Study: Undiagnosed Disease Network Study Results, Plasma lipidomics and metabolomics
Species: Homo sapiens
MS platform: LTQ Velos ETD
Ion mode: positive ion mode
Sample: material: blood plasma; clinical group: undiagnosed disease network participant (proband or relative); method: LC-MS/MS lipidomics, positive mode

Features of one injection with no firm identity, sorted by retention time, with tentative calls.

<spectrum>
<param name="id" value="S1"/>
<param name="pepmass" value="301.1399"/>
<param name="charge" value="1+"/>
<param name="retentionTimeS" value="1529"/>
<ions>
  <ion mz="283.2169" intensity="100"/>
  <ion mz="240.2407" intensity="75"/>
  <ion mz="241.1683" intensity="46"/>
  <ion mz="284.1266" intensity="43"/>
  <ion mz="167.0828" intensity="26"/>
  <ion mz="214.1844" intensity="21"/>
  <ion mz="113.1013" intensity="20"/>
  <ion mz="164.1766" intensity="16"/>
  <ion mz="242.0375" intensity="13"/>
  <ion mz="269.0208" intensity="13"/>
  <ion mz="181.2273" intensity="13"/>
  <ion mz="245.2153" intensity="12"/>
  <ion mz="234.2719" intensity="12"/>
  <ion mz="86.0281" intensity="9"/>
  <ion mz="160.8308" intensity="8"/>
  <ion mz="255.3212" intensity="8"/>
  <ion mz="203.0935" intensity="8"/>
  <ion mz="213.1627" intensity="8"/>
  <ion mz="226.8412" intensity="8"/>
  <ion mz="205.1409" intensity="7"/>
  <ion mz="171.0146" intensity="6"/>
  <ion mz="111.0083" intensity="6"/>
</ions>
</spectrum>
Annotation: Tentative composition C16H22NaO4+. This scan alone may not settle the call.

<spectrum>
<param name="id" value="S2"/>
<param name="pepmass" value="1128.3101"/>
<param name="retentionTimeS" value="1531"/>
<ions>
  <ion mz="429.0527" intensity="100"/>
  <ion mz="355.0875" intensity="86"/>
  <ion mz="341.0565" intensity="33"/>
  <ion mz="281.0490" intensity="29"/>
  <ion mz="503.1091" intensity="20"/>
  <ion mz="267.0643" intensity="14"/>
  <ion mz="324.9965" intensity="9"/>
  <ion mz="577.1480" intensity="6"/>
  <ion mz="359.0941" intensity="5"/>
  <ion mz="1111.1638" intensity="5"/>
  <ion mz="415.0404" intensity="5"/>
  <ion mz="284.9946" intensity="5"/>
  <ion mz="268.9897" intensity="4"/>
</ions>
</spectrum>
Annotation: Reads as siloxane background ion. This scan alone may not settle the call.

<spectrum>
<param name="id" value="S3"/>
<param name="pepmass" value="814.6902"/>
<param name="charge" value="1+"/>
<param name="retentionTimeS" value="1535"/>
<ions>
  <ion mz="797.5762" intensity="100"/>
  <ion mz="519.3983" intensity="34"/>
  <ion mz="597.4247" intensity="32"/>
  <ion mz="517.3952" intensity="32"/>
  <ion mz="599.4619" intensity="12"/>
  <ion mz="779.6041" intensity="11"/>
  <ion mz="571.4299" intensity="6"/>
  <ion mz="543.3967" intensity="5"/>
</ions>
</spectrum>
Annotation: Tentative composition C51H92NO6+. This scan alone may not settle the call. Much of the strong signal is not assigned to this ion.

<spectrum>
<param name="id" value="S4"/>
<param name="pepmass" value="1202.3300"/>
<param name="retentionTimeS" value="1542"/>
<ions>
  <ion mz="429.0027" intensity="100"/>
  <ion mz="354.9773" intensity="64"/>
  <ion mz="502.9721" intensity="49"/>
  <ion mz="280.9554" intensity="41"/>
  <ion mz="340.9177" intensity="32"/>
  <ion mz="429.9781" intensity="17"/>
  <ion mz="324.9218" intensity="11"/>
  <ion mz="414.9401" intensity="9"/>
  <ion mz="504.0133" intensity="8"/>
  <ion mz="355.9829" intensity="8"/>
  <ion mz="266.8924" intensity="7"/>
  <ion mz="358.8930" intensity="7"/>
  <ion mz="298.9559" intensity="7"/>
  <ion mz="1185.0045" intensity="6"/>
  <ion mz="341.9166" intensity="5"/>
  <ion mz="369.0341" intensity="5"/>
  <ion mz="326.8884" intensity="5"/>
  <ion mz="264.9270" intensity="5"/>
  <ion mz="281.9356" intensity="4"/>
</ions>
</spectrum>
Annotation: Reads as siloxane background ion. This scan alone may not settle the call.

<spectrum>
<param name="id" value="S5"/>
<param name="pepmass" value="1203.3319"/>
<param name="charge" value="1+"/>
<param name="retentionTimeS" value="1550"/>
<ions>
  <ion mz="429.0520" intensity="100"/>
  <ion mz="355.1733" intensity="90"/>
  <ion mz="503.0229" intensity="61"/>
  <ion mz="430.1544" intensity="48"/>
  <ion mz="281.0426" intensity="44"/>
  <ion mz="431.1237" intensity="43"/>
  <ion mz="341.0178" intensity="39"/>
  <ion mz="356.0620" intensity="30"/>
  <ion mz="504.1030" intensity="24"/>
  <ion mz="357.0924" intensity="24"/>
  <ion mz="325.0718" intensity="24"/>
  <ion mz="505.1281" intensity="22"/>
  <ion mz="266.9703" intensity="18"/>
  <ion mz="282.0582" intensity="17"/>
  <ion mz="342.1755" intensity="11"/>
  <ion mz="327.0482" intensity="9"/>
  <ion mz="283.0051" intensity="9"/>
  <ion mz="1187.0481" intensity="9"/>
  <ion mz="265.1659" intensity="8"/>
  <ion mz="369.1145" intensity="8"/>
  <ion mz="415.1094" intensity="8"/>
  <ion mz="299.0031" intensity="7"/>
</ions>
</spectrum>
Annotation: Reads as siloxane background ion. This scan alone may not settle the call.

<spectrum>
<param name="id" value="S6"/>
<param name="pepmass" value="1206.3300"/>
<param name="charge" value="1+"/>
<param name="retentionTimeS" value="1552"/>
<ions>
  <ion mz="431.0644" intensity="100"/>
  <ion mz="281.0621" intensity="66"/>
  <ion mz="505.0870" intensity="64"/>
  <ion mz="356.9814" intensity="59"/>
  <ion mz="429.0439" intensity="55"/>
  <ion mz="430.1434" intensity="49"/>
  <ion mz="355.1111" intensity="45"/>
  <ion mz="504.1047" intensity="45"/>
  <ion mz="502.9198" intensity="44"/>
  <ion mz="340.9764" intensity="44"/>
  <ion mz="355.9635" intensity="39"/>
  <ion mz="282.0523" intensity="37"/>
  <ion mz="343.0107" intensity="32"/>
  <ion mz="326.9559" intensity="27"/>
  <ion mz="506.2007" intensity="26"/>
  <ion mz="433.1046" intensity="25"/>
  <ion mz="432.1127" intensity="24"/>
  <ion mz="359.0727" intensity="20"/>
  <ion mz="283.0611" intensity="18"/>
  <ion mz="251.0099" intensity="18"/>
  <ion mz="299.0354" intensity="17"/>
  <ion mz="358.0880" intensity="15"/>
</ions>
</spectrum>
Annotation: Reads as siloxane background ion. This scan alone may not settle the call.

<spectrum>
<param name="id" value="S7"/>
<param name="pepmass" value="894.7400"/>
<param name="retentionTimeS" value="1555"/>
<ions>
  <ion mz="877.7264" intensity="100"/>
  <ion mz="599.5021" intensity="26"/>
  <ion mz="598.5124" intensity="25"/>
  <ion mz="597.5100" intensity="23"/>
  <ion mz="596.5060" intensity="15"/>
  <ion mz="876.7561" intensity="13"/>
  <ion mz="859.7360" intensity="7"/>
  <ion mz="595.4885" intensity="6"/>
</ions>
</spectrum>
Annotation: Tentative composition C57H98NO6+. What was isolated is the M+2 isotope of that ion.

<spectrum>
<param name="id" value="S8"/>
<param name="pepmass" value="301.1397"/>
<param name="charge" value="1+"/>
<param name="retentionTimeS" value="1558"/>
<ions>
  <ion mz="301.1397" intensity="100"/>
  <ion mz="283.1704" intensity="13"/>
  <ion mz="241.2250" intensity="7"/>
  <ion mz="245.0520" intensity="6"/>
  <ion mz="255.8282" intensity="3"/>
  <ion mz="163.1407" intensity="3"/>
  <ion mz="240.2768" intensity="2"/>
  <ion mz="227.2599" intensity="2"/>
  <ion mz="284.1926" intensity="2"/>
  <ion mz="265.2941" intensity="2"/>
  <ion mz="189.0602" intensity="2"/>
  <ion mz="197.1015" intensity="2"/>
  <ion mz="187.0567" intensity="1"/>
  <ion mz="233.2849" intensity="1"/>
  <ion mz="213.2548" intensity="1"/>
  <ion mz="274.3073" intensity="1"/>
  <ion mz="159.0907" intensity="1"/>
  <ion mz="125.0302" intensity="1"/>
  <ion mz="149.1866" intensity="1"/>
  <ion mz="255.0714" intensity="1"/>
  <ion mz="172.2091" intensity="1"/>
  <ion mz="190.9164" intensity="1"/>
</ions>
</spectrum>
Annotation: Composition C16H22NaO4+; not identified further. Another ion of the same compound would help confirm this.

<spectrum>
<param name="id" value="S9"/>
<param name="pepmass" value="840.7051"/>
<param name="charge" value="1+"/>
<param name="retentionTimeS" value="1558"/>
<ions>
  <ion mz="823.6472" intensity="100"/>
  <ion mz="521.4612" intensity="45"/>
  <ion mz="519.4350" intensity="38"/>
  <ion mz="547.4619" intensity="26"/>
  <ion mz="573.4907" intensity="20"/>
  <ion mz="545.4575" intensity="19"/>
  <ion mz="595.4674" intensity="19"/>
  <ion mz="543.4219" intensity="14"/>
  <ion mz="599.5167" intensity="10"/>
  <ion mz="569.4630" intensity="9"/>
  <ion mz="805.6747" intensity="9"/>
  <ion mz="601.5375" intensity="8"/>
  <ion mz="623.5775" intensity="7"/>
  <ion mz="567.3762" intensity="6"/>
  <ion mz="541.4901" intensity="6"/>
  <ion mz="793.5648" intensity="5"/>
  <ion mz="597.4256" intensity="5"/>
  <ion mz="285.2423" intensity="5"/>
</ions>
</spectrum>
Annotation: Tentative composition C53H94NO6+. Much of the strong signal is not assigned to this ion.

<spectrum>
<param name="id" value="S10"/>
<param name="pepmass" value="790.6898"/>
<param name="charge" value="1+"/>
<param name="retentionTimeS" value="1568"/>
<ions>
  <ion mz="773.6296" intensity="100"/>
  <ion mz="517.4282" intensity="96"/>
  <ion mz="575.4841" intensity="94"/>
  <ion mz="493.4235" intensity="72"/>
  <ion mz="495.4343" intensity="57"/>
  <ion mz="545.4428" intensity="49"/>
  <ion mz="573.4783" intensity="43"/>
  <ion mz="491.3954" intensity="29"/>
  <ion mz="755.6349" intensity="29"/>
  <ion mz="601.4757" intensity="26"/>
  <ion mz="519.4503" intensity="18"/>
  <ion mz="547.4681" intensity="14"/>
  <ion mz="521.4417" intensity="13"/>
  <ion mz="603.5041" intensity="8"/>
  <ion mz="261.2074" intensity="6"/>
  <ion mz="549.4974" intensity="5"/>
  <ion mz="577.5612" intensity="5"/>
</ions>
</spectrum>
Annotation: Composition C49H92NO6+; not identified further.

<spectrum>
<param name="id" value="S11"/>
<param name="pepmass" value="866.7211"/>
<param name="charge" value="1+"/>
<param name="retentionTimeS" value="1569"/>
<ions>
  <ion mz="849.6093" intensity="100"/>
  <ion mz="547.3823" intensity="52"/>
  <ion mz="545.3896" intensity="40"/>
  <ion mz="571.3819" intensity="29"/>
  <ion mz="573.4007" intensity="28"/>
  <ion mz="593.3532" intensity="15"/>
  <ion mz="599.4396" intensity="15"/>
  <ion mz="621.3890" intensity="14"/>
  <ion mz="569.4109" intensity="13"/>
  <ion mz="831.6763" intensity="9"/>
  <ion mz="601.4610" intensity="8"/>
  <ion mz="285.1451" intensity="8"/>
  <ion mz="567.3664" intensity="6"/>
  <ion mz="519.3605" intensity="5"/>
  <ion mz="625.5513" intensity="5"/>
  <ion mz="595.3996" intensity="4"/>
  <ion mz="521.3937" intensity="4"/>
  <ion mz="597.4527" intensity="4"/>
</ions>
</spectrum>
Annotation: Tentative composition C55H96NO6+. Much of the strong signal is not assigned to this ion.

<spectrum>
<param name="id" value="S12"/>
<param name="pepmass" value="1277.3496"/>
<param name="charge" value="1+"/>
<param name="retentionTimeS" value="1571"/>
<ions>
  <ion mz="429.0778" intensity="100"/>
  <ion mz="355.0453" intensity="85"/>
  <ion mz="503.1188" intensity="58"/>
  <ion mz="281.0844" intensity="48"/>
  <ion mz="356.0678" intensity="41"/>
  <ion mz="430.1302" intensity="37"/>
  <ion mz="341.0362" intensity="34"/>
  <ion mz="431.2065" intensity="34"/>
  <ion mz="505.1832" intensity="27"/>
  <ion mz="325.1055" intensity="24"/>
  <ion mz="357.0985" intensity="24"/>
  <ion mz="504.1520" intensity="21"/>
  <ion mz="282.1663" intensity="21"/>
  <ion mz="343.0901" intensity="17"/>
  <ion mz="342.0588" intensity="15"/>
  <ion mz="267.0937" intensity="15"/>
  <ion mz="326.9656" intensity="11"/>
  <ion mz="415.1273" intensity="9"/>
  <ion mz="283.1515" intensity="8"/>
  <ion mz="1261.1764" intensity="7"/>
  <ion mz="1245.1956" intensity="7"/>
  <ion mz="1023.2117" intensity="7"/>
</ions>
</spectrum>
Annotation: Reads as siloxane background ion. This scan alone may not settle the call.

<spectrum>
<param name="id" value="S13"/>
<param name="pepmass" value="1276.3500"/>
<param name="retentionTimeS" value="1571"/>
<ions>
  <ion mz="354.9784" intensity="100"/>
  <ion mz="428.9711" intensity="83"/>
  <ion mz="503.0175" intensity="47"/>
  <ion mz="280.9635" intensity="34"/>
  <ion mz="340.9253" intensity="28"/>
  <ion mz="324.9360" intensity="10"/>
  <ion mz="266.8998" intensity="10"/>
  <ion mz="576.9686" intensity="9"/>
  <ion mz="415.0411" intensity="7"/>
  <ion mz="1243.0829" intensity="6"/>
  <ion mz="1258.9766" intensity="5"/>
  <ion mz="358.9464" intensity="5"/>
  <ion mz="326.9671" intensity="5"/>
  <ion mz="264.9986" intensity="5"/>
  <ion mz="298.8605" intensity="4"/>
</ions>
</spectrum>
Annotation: Reads as siloxane background ion. This scan alone may not settle the call.

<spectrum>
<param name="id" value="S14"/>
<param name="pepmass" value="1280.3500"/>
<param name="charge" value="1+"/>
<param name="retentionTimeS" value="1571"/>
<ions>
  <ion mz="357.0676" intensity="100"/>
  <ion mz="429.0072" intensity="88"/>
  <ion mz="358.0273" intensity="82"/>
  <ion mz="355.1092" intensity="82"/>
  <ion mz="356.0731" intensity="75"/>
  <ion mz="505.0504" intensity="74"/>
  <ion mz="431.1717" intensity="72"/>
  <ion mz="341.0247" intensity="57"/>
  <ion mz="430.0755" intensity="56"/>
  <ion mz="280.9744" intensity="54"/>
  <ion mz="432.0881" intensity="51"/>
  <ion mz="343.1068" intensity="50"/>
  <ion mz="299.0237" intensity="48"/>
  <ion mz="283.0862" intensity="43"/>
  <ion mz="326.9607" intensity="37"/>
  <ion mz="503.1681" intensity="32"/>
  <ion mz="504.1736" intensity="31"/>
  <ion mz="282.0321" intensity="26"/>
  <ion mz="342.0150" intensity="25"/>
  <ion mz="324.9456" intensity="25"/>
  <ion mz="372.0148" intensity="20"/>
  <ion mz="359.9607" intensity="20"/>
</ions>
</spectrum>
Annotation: Reads as siloxane background ion. This scan alone may not settle the call.

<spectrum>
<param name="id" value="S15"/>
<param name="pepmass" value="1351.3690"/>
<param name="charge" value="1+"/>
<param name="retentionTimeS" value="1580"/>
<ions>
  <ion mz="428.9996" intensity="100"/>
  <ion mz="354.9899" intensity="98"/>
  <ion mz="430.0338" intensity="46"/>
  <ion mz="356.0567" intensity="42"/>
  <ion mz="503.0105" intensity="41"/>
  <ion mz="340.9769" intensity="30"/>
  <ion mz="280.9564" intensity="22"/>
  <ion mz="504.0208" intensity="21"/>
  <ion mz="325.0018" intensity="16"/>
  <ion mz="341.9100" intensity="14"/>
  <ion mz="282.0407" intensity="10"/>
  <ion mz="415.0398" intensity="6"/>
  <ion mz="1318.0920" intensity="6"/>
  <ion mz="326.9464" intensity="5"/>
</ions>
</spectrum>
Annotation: Reads as siloxane background ion. This scan alone may not settle the call.

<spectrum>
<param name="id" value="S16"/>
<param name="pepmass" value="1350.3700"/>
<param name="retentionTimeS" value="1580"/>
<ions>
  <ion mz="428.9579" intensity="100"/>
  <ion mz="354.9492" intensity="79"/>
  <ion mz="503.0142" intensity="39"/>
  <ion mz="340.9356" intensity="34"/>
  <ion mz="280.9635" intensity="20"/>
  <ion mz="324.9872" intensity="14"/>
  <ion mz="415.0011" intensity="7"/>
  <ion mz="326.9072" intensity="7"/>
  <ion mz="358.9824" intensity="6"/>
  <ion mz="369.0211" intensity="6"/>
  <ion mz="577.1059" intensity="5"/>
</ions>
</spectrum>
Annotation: Reads as siloxane background ion. This scan alone may not settle the call.

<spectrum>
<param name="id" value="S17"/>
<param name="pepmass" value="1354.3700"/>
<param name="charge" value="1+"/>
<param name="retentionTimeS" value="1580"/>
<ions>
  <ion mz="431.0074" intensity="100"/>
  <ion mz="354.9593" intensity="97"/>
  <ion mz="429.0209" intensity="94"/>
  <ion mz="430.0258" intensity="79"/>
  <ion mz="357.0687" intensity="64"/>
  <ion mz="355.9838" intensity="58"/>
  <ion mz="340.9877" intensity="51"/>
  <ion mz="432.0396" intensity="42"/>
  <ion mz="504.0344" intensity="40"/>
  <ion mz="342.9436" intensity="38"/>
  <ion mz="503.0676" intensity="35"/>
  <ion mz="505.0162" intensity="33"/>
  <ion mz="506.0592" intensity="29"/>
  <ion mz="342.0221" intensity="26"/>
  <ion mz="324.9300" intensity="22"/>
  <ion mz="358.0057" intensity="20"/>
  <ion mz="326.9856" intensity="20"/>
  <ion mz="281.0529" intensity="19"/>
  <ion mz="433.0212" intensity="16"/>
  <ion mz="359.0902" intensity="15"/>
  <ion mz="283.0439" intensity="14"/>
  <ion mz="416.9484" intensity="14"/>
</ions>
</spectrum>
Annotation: Reads as siloxane background ion. This scan alone may not settle the call.

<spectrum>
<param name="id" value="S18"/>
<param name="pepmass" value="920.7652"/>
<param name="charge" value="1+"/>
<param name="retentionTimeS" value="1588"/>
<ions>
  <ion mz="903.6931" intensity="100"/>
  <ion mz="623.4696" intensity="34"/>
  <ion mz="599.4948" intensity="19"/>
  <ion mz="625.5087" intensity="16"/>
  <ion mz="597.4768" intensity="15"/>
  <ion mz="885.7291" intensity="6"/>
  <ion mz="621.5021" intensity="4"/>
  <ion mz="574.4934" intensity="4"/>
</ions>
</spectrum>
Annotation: Tentative composition C59H102NO6+. Much of the strong signal is not assigned to this ion.

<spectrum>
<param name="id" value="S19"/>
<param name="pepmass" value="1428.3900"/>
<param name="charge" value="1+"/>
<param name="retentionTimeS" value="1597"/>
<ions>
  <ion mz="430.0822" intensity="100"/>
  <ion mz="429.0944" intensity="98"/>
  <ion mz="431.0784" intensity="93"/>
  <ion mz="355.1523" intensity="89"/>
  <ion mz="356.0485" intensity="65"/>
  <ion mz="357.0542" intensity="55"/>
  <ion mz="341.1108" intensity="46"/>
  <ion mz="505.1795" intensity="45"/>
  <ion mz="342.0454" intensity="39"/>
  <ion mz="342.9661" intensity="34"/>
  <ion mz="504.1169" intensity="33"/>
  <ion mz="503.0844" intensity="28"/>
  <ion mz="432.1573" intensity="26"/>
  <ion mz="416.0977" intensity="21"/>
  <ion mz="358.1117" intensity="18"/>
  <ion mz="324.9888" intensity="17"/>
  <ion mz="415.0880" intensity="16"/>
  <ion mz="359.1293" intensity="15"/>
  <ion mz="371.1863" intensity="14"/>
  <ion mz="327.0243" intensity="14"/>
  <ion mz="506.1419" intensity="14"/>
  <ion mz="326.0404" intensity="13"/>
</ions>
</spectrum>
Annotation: Reads as siloxane background ion. This scan alone may not settle the call.

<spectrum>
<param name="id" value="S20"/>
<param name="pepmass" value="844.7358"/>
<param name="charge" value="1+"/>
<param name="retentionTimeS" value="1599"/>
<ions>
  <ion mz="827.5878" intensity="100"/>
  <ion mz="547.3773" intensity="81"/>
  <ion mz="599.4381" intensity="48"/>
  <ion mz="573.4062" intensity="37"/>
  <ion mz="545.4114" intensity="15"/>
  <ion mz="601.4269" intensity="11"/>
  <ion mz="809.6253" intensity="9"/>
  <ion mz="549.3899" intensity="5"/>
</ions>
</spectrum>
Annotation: Composition C53H98NO6+; not identified further. This scan alone may not settle the call. Much of the strong signal is not assigned to this ion.

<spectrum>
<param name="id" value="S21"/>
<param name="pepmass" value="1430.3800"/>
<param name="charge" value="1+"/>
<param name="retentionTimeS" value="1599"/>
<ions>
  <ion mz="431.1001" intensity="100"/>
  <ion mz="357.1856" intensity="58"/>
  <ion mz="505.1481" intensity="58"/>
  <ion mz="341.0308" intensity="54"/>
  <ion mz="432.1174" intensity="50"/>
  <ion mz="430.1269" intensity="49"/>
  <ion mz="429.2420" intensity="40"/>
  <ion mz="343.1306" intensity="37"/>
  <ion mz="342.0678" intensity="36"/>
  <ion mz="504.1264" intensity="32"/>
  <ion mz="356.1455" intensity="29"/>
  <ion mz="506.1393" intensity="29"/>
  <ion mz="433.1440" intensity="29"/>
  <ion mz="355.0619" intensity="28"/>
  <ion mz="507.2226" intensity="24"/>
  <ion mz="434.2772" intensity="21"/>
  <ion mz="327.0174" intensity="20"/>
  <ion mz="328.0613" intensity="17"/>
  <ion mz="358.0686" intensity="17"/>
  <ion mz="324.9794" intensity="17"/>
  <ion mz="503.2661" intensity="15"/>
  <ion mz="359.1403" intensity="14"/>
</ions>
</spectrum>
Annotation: Reads as siloxane background ion. This scan alone may not settle the call.

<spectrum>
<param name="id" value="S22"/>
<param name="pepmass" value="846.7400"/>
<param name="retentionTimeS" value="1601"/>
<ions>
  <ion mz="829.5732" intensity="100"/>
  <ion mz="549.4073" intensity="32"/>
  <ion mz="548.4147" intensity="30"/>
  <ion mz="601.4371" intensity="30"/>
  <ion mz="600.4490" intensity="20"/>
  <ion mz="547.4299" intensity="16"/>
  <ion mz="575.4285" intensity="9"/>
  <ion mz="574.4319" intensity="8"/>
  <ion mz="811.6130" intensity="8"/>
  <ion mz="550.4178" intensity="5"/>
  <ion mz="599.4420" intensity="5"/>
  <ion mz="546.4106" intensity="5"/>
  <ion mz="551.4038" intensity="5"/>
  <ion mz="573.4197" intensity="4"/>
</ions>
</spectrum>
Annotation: Tentative composition C53H98NO6+. What was isolated is the M+2 isotope of that ion.
